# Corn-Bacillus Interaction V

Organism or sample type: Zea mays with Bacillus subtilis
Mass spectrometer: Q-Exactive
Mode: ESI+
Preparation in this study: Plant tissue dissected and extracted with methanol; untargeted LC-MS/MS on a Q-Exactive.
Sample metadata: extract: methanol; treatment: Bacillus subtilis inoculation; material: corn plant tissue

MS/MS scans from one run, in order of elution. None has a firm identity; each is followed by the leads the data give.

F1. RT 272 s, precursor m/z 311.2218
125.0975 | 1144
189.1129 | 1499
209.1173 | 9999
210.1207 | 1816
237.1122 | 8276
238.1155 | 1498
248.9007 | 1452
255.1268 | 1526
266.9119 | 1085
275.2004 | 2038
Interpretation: Composition C18H31O4+; not identified further. This scan alone may not settle the call. Much of the strong signal is not assigned to this ion.

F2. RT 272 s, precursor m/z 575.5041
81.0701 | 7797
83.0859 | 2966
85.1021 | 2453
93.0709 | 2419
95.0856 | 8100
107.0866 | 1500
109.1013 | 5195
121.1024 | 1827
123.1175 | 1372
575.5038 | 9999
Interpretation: Tentative formulas, best first: C37H67O4+ (score 0.78, explains 55%). The first would be C37H66O4 as [M+H]+. Under C37H67O4+: peaks explained: 123.1175 C9H15+, 109.1013 C8H13+, 95.0856 C7H11+, 93.0709 C7H9+, 85.1021 C6H13+, 83.0859 C6H11+, 81.0701 C6H9+. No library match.

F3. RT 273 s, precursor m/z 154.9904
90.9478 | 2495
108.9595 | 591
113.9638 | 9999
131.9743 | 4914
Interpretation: Reads as inorganic or metal-containing ion. (p = 0.80)

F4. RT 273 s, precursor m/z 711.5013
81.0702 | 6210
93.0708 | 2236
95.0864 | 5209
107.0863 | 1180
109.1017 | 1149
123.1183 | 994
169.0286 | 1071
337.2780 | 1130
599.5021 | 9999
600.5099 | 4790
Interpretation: A weak lead: FA 18:1;O3 methyl ester, C19H36O5, [2M+Na]+. Another ion of the same compound would help confirm this. (p = 0.53).
Peak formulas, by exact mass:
  81.0702 C6H9+
  93.0708 C7H9+
  95.0864 C7H11+
  107.0863 C8H11+
  109.1017 C8H13+
  599.5021 C37H68NaO4+

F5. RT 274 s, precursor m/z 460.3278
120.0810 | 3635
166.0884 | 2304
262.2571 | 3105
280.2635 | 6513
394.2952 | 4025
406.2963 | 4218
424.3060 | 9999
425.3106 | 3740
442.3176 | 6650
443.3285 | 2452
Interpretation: Ion formula probably C24H46NO7+. This scan alone may not settle the call. (p = 0.84).
Peak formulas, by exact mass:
  120.0810 C8H10N+
  280.2635 C18H34NO+
  394.2952 C23H40NO4+
  406.2963 C24H40NO4+
  424.3060 C24H42NO5+
  442.3176 C24H44NO6+

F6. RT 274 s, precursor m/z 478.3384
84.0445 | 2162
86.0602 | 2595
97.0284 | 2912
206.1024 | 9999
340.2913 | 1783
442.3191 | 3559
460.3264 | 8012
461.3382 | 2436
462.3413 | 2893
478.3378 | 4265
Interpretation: Neutral losses: H2O to 460.3264, 2 H2O to 442.3191. Low-mass fragments fit 97.0284 C5H5O2+, 86.0602 C4H8NO+, 84.0445 C4H6NO+. Possible markers: 84.0445 (glutamate or glutamine fragment). Formula: undetermined. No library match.

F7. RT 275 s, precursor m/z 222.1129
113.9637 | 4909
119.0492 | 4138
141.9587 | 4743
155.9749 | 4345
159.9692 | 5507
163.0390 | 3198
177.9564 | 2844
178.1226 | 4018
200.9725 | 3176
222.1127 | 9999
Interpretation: Ion formula probably C12H16NO3+. This scan alone may not settle the call. Much of the strong signal is not assigned to this ion.

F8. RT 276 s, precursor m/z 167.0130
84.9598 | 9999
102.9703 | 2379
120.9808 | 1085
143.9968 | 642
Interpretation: Reads as inorganic or metal-containing ion. (p = 0.80)

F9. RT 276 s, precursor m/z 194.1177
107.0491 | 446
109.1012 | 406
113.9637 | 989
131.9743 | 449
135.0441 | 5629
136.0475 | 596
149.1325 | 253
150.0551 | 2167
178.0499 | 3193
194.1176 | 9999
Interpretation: Likely formula C11H15NO2 ([M+H]+, ion C11H16NO2+). (p = 0.73).
Peak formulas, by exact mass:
  107.0491 C7H7O+
  109.1012 C8H13+
  135.0441 C8H7O2+
  150.0551 C8H8NO2+
  194.1176 C11H16NO2+ precursor

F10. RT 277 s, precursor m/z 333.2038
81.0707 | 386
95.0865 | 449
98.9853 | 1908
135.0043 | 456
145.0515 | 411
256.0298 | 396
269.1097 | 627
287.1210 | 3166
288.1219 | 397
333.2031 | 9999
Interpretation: Ion formula probably C18H30NaO4+. This scan alone may not settle the call.

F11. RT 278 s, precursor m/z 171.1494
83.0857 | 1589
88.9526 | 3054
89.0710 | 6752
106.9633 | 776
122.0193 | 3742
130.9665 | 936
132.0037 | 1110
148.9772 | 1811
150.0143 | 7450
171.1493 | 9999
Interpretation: Ion formula probably C9H19N2O+. This spectrum alone may not be enough to confirm it.

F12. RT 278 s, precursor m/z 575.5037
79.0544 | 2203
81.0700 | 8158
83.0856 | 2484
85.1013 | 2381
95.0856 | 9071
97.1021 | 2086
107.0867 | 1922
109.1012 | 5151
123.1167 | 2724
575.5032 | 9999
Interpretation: Tentative formulas, best first: C37H67O4+ (score 0.58, explains 59%). The first would be C37H66O4 as [M+H]+. Under C37H67O4+: peaks explained: 123.1167 C9H15+, 109.1012 C8H13+, 97.1021 C7H13+, 95.0856 C7H11+, 85.1013 C6H13+, 83.0856 C6H11+, 81.0700 C6H9+, 79.0544 C6H7+. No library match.

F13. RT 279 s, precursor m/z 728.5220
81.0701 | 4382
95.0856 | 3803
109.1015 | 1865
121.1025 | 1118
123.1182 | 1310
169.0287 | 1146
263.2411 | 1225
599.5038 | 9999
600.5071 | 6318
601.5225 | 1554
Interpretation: Likely CCCCCC=CCC=CCCCCCCCC(=O)OCC(COP(=O)(O)OC)OC(=O)CCCCCCCC=CCC=CCCCCC or a close isomer (C40H71O8P, [M+NH4]+). (p = 0.72).
Peak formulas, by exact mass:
  81.0701 C6H9+
  95.0856 C7H11+
  109.1015 C8H13+
  599.5038 C39H67O4+
Structure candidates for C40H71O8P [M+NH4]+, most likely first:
  CCCCCC=CCC=CCCCCCCCC(=O)OCC(COP(=O)(O)OC)OC(=O)CCCCCCCC=CCC=CCCCCC, p=0.72
  CCC=CCC=CCC=CCCCCCCCCCC(=O)OC(COC(=O)CCCCCCCC=CCCCCCC)COP(=O)(O)OC, p=0.03
  something else, p=0.25

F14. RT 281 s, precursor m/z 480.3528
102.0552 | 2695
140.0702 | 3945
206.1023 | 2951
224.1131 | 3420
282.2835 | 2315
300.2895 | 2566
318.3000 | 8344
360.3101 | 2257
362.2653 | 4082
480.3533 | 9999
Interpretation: Likely formula C24H49NO8 ([M+H]+, ion C24H50NO8+). This scan alone may not settle the call. (p = 0.92).
Peak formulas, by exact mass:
  102.0552 C4H8NO2+
  140.0702 C7H10NO2+
  206.1023 C8H16NO5+
  224.1131 C8H18NO6+
  300.2895 C18H38NO2+
  318.3000 C18H40NO3+
  360.3101 C20H42NO4+
  480.3533 C24H50NO8+ precursor

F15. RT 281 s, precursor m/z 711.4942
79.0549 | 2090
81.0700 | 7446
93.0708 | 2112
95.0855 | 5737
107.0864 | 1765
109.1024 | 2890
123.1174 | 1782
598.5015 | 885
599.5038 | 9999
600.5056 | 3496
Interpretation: [M+H]+ of C40H71O8P; a weak lead is CCCCCC=CCC=CCCCCCCCC(=O)OCC(COP(=O)(O)OC)OC(=O)CCCCCCCC=CCC=CCCCCC or something close to it. (p = 0.55).
Peak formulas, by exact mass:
  79.0549 C6H7+
  81.0700 C6H9+
  93.0708 C7H9+
  95.0855 C7H11+
  107.0864 C8H11+
  123.1174 C9H15+
  599.5038 C39H67O4+
Structure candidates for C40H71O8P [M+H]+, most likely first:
  CCCCCC=CCC=CCCCCCCCC(=O)OCC(COP(=O)(O)OC)OC(=O)CCCCCCCC=CCC=CCCCCC, p=0.55
  something else, p=0.45
